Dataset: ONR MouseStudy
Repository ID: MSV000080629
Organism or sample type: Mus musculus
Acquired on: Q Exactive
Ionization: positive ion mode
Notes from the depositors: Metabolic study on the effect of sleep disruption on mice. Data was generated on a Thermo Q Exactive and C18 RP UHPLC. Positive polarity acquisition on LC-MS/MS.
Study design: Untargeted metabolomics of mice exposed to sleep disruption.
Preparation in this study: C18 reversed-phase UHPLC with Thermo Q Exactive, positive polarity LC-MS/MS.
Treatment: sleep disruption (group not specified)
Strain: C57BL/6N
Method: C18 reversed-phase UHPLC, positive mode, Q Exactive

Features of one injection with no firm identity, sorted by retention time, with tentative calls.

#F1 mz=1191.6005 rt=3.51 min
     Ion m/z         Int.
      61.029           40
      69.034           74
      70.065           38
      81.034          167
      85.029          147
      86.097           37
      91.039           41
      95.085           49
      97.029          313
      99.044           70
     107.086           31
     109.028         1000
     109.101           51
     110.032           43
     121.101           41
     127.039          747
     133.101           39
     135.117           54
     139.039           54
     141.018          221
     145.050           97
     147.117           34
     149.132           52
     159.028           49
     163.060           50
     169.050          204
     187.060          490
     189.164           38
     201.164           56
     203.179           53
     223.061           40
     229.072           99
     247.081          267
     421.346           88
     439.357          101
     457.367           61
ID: Fragments with one fitting formula: 149.132 C11H17+, 139.039 C7H7O3+, 135.117 C10H15+, 109.101 C8H13+, 99.044 C5H7O2+, 97.029 C5H5O2+, 85.029 C4H5O2+, 81.034 C5H5O+, 69.034 C4H5O+.

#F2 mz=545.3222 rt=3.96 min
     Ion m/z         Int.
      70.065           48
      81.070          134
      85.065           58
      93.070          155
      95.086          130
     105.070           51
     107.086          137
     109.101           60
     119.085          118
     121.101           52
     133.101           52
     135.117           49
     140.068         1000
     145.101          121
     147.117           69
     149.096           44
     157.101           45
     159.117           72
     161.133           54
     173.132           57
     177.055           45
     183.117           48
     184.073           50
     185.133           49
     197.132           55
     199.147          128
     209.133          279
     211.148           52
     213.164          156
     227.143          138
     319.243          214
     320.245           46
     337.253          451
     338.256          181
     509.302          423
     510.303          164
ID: Losses from the precursor: 2 H2O to 509.302. Fragments with one fitting formula: 173.132 C13H17+, 161.133 C12H17+, 159.117 C12H15+, 147.117 C11H15+, 145.101 C11H13+, 133.101 C10H13+, 121.101 C9H13+, 119.085 C9H11+, 109.101 C8H13+, 107.086 C8H11+, 105.070 C8H9+, 95.086 C7H11+, 93.070 C7H9+, 85.065 C5H9O+, 81.070 C6H9+.

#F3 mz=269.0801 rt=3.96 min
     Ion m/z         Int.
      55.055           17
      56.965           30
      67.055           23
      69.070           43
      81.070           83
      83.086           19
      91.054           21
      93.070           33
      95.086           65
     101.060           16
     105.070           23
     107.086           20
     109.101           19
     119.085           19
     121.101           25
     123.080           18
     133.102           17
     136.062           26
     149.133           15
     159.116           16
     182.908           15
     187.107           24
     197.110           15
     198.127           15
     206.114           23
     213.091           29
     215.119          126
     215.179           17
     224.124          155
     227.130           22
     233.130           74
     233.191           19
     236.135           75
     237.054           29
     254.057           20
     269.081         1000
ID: Losses from the precursor: CH4O to 237.054. Fragments with one fitting formula: 133.102 C10H13+, 119.085 C9H11+, 109.101 C8H13+, 107.086 C8H11+, 105.070 C8H9+, 101.060 C5H9O2+, 95.086 C7H11+, 93.070 C7H9+, 91.054 C7H7+, 83.086 C6H11+, 81.070 C6H9+, 69.070 C5H9+, 67.055 C5H7+, 55.055 C4H7+.

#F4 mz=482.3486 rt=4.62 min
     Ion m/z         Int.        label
      81.070          109      C6H9+
      93.070           68      C7H9+
      95.085          156     C7H11+
     105.070           96      C8H9+
     107.086          121     C8H11+
     109.101           86     C8H13+
     119.085          100     C9H11+
     121.101          111     C9H13+
     131.085           59    C10H11+
     133.101          118    C10H13+
     135.117           71    C10H15+
     145.101          114    C11H13+
     147.117          138    C11H15+
     157.101           67    C12H13+
     159.117          161    C12H15+
     161.132           98    C12H17+
     171.117           83    C13H15+
     173.132           73    C13H17+
     185.132           72    C14H17+
     187.148           62    C14H19+
     199.148          102    C15H19+
     201.164           66    C15H21+
     211.148           62    C16H19+
     213.164          148    C16H21+
     215.179           62    C16H23+
     239.179           58    C18H23+
     253.195          221    C19H25+
     254.199           61
     281.225           80
     295.242           68
     383.294           69 C26H39O2+ (CH9NO4 lost)
     393.279           66 C27H37O2+ (H11NO4 lost)
     411.289         1000 C27H39O3+ (H9NO3 lost)
     412.292          360
     429.300          528 C27H41O4+ (2 H2O + NH3 lost)
     430.303          144
ID: C27H48NO6+; most likely C27H44O6 as [M+NH4]+. No structure assigned. Confidence 0.90.
Possible structures for C27H44O6 [M+NH4]+ (probability): CC(CC=CC(CO)C(=O)O)C1CCC2C3C(O)CC4CC(O)CCC4(C)C3CC(O)C12C: 15%; other: 85%

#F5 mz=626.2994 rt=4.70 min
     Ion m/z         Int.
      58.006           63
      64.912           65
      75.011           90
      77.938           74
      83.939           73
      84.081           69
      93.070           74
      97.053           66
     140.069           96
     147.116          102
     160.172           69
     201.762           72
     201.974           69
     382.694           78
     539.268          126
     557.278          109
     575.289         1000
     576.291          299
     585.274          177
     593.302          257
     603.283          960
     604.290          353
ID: Fragments with one fitting formula: 93.070 C7H9+, 84.081 C5H10N+.

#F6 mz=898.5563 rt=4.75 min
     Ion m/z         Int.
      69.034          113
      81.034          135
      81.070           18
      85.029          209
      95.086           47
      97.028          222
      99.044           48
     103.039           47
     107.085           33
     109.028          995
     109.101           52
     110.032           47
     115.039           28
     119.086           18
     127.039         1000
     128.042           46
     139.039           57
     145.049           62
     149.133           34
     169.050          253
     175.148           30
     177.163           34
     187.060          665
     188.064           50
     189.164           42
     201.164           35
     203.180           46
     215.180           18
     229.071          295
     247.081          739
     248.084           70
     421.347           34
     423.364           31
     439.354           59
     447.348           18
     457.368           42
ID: Fragments with one fitting formula: 127.039 C6H7O3+, 109.101 C8H13+, 109.028 C6H5O2+, 97.028 C5H5O2+, 85.029 C4H5O2+, 81.034 C5H5O+, 69.034 C4H5O+.

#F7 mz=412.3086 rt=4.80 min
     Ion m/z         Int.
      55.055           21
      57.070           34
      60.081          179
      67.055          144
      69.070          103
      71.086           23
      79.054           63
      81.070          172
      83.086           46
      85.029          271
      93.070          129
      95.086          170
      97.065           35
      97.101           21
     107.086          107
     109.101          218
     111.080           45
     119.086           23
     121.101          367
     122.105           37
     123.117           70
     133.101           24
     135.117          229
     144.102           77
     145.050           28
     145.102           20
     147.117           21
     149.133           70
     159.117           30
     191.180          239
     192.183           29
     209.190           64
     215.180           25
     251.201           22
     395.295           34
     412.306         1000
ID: Fragments with one fitting formula: 159.117 C12H15+, 149.133 C11H17+, 147.117 C11H15+, 135.117 C10H15+, 133.101 C10H13+, 123.117 C9H15+, 121.101 C9H13+, 119.086 C9H11+, 109.101 C8H13+, 107.086 C8H11+, 97.101 C7H13+, 97.065 C6H9O+, 95.086 C7H11+, 93.070 C7H9+, 85.029 C4H5O2+, 83.086 C6H11+, 81.070 C6H9+, 79.054 C6H7+, 71.086 C5H11+, 69.070 C5H9+, 67.055 C5H7+, 60.081 C3H10N+, 57.070 C4H9+, 55.055 C4H7+. Possible markers: 85.029 (the acylcarnitine marker).

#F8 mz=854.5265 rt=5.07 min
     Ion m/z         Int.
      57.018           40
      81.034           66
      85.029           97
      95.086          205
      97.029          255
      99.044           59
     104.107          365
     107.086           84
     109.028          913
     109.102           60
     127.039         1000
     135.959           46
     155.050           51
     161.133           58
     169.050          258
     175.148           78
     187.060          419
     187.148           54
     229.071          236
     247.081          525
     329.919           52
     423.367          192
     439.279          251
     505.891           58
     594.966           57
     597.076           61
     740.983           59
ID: Fragments with one fitting formula: 161.133 C12H17+, 109.102 C8H13+, 107.086 C8H11+, 104.107 C5H14NO+, 97.029 C5H5O2+, 95.086 C7H11+, 85.029 C4H5O2+, 81.034 C5H5O+. Possible markers: 104.107 (choline).
